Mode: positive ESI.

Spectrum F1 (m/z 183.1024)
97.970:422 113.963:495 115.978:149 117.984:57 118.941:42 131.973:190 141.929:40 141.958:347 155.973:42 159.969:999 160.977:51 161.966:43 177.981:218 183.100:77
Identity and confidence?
Reads as inorganic or metal-containing ion. Estimated probability 0.80. Observed at 11.5 min.

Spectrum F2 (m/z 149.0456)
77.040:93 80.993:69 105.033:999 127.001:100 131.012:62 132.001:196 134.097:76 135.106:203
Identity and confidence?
Likely formula C6H4N4O ([M+H]+, ion C6H5N4O+). A better scan would help confirm this. Estimated probability 0.71. Observed at 12.3 min.
Fragment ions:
105.033 = C5H3N3+•

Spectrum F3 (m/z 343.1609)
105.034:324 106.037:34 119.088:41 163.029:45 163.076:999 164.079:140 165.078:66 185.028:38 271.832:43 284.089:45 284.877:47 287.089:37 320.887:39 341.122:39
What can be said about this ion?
Tentative formulas, best first: C14H23N4O6+ (score 0.20, explains 53%). Observed at 12.3 min.

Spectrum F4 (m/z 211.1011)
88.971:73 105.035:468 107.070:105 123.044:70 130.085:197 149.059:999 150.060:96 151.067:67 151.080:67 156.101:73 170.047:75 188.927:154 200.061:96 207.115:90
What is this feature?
Small ions: 107.070 C4H11O3+. Observed at 11.9 min.

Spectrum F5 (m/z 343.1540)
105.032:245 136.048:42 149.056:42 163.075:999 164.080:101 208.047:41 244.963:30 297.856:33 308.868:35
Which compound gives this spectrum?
Likely Di(propylene glycol) dibenzoate, CC(COCC(C)OC(=O)c1ccccc1)OC(=O)c1ccccc1 or a close isomer (C20H22O5, [M+H]+). Class: Benzene and substituted derivatives. A better scan would help confirm this. Estimated probability 0.79. Observed at 12.4 min.
Ranked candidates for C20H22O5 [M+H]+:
Di(propylene glycol) dibenzoate, CC(COCC(C)OC(=O)c1ccccc1)OC(=O)c1ccccc1, p=0.39
2-(2-benzoyloxypropoxy)propyl benzoate, CC(COC(=O)c1ccccc1)OCC(C)OC(=O)c1ccccc1, p=0.09
3-(3-benzoyloxypropoxy)propyl benzoate, O=C(OCCCOCCCOC(=O)c1ccccc1)c1ccccc1, p=0.08
2-(1-benzoyloxypropan-2-yloxy)propyl benzoate, CC(COC(=O)c1ccccc1)OC(C)COC(=O)c1ccccc1, p=0.07
other, p=0.37
Fragment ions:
105.032 = C7H5O+
163.075 = C10H11O2+

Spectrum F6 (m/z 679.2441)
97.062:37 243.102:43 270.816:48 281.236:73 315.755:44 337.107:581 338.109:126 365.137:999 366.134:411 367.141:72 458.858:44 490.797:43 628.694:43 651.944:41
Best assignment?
Likely formula C35H34N8O5S ([M+H]+, ion C35H35N8O5S+). A better scan would help confirm this. Estimated probability 0.70. Observed at 11.9 min.
Ranked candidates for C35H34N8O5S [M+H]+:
[C-]#[N+]C(=Cc1cc2c(s1)-c1ccc(N(C)CCOC(=O)NCc3ccc(COc4nc(N)nc5nc[nH]c45)cc3)cc1C2(C)C)C(=O)OC, p=0.19
COC(=O)C(C#N)=Cc1cc2c(s1)-c1ccc(N(C)CCOC(=O)NCc3ccc(COc4nc(N)nc5nc[nH]c45)cc3)cc1C2(C)C, p=0.10
other, p=0.71

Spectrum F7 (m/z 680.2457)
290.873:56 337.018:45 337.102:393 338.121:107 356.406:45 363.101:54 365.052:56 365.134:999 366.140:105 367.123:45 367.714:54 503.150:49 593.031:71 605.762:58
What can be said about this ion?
Tentative composition C35H35N8O5S+. What was isolated is the M+1 isotope of that ion. Estimated probability 0.50. Observed at 11.9 min.

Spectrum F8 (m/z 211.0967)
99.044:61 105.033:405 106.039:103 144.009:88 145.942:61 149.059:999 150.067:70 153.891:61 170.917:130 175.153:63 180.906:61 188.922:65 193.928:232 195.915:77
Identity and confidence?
Likely formula C11H14O4 ([M+H]+, ion C11H15O4+). Estimated probability 0.82. Observed at 11.4 min.
Ranked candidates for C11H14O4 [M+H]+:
2-(2-Hydroxyethoxy)ethyl benzoate, O=C(OCCOCCO)c1ccccc1, p=0.22
other, p=0.78
Fragment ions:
99.044 = C5H7O2+
105.033 = C7H5O+
149.059 = C9H9O2+ (loss of C2H6O2)

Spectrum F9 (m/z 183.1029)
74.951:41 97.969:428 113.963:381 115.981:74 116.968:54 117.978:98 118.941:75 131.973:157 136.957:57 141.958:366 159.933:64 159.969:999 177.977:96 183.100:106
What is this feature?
Reads as inorganic or metal-containing ion. Estimated probability 0.80. Observed at 12.3 min.

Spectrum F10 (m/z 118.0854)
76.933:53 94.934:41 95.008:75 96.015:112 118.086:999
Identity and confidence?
Reads as inorganic or metal-containing ion. A better scan would help confirm this. Estimated probability 0.55. Observed at 11.6 min.

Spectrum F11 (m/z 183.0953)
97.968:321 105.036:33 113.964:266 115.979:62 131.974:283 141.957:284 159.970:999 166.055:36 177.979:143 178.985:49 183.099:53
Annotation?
Reads as inorganic or metal-containing ion. Estimated probability 0.80. Observed at 11.6 min.

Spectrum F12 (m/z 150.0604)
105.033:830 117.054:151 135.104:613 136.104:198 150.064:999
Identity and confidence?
Tentative composition C7H10NaO2+. What was isolated is the M+1 isotope of that ion. Observed at 12.3 min.

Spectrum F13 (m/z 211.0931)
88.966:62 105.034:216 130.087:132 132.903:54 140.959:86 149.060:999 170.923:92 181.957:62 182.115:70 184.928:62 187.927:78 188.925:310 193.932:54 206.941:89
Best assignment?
Tentative composition C9H16NaO4+. A better scan would help confirm this. Observed at 11.5 min.

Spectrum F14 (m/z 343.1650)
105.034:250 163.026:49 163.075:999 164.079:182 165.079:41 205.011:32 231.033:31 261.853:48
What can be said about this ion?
Tentative formulas, best first: C19H23N2O4+ (score 0.70, explains 44%). Top candidate: [M+H]+ of C19H22N2O4. Assuming C19H23N2O4+: fragment formulas: 163.075 C10H11O2+, 105.034 C7H5O+. Observed at 11.7 min.

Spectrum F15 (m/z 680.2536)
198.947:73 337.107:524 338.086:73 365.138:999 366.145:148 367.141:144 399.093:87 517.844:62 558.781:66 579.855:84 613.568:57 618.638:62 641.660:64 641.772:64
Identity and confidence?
Tentative formulas, best first: C32H42NO15+ (score 0.20, explains 51%). Observed at 11.6 min.

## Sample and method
Source: Homo sapiens
Acquired on: maXis
Preparation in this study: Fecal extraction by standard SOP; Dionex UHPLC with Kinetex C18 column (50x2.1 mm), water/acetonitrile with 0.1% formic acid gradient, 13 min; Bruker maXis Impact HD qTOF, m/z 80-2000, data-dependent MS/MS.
Material: feces
Data set: Danone fermentation study
Keywords: fecal, fermentation, fermented foods
